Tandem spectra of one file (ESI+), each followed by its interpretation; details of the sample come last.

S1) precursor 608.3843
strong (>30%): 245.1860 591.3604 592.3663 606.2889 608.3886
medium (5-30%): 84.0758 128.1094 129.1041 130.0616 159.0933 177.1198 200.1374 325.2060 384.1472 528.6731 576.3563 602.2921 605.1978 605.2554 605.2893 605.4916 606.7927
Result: Best ion formula, uncertain: C26H58NO14+. A better scan would help confirm this. Much of the strong signal is not assigned to this ion. It comes off at 3.1 min.

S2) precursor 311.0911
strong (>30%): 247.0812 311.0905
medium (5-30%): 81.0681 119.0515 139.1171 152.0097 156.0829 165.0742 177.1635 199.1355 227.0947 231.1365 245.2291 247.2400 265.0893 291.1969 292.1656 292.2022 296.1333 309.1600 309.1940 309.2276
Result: Best ion formula, uncertain: C18H15O5+. Much of the strong signal is not assigned to this ion. It comes off at 3.1 min.

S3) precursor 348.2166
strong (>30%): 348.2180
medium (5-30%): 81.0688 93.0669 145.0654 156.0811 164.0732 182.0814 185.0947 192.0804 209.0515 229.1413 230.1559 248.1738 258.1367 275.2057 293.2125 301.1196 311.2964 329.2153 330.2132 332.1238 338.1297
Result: Best ion formula, uncertain: C20H30NO4+. A better scan would help confirm this. It comes off at 3.5 min.

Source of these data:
Organism: Mus musculus
MS platform: maXis
Preparation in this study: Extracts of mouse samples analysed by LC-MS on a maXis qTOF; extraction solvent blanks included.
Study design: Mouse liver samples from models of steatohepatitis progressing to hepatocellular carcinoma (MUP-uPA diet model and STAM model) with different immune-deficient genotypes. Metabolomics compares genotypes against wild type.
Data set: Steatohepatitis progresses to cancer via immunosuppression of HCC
